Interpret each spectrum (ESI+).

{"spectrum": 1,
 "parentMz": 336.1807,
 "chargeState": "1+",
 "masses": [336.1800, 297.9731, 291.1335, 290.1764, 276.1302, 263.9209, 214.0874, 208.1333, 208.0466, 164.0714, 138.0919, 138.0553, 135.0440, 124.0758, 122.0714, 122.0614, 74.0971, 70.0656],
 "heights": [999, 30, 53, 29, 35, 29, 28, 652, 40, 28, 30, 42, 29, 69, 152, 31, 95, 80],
 "annotation": ["C18H26NO5+ precursor", "", "", "C17H24NO3+ (CH2O2 lost)", "", "", "", "C12H18NO2+", "", "C9H10NO2+", "C8H12NO+", "C7H8NO2+", "C8H7O2+", "C7H10NO+", "", "", "C4H12N+", "C4H8N+"]}
Tentative composition C18H26NO5+. It comes off at 1.7 min.

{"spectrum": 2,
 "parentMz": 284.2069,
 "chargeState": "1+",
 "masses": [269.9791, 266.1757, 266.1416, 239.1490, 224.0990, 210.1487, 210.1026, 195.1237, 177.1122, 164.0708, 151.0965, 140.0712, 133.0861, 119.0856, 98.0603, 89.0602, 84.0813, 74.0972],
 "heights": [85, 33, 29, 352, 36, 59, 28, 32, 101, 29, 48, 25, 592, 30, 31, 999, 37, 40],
 "annotation": ["", "", "", "C10H23O6+ (C2H7N lost)", "", "", "", "", "", "", "C6H15O4+", "", "C6H13O3+", "", "", "C4H9O2+", "", ""]}
Likely formula C12H26O6 ([M+NH4]+, ion C12H30NO6+). It comes off at 1.7 min.
Candidates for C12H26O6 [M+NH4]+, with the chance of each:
  3,6,9,12,15-Pentaoxaheptadecan-1-ol, CCOCCOCCOCCOCCOCCO (0.41)
  not listed (0.59)

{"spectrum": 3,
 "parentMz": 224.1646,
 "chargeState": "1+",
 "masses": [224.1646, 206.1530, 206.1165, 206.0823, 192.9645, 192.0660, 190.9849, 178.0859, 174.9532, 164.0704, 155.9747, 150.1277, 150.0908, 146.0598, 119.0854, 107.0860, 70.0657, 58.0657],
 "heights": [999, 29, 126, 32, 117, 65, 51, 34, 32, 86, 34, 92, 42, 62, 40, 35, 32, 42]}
Tentative composition C13H22NO2+. A better scan would help confirm this. It comes off at 1.7 min.

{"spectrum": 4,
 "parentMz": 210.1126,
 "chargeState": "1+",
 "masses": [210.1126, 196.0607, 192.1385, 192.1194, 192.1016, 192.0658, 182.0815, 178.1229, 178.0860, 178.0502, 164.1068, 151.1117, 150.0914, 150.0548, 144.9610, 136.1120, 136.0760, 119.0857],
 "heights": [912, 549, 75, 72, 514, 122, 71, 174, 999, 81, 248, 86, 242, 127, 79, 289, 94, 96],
 "annotation": ["C11H16NO3+ precursor", "", "", "", "C11H14NO2+ (H2O lost)", "", "C9H12NO3+ (C2H4 lost)", "", "C10H12NO2+ (CH4O lost)", "", "C10H14NO+ (CH2O2 lost)", "C10H15O+ (CHNO2 lost)", "C9H12NO+ (C2H4O2 lost)", "C8H8NO2+ (C3H8O lost)", "", "C9H14N+ (C2H2O3 lost)", "C8H10NO+ (C3H6O2 lost)", "C9H11+ (C2H5NO3 lost)"]}
Composition C11H16NO3+; not identified further. A better scan would help confirm this. It comes off at 1.8 min.

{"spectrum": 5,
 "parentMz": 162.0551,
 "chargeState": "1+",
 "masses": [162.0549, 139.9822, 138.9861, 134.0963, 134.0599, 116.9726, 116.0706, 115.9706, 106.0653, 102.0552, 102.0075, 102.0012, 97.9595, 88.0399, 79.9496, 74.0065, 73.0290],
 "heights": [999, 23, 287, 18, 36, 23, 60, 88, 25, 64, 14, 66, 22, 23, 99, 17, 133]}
Tentative composition C9H8NO2+. It comes off at 1.8 min.

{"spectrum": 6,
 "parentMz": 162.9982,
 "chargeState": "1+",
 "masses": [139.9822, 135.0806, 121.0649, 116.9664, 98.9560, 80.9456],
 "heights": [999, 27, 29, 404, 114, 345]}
Likely inorganic or metal-containing ion. It comes off at 1.8 min.

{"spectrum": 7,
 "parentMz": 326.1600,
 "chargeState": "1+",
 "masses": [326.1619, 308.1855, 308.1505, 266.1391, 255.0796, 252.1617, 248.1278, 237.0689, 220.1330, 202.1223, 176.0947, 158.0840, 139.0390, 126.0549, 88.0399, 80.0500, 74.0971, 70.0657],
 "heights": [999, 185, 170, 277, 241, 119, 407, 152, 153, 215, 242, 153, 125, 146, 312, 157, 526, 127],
 "annotation": ["C16H24NO6+ precursor", "", "C16H22NO5+ (H2O lost)", "C14H20NO4+ (C2H4O2 lost)", "", "", "C14H18NO3+ (C2H6O3 lost)", "", "C13H18NO2+", "C13H16NO+", "", "", "C7H7O3+", "C6H8NO2+", "C3H6NO2+", "C5H6N+", "C4H12N+", "C4H8N+"]}
Likely formula C16H23NO6 ([M+H]+, ion C16H24NO6+). It comes off at 1.8 min.

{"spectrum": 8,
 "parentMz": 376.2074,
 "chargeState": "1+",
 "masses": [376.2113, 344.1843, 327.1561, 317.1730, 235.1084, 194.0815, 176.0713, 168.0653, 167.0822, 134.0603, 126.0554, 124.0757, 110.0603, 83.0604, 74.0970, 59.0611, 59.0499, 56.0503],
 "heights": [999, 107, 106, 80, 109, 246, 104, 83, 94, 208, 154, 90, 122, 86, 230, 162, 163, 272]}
Small ions: 167.0822 C8H11N2O2+, 126.0554 C6H8NO2+, 124.0757 C7H10NO+, 110.0603 C6H8NO+, 83.0604 C4H7N2+, 74.0970 C4H12N+. It comes off at 1.8 min.

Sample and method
Source given for the study: environmental samples
MS platform: Q Exactive HF
Preparation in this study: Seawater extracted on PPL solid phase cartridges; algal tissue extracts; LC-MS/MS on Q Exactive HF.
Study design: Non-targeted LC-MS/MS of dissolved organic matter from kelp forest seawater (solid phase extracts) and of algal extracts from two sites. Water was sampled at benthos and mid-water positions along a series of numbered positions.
Setting: kelp forest site 1
Material: seawater dissolved organic matter
Extract: PPL solid phase extraction
Water position: Mid_water
Dataset: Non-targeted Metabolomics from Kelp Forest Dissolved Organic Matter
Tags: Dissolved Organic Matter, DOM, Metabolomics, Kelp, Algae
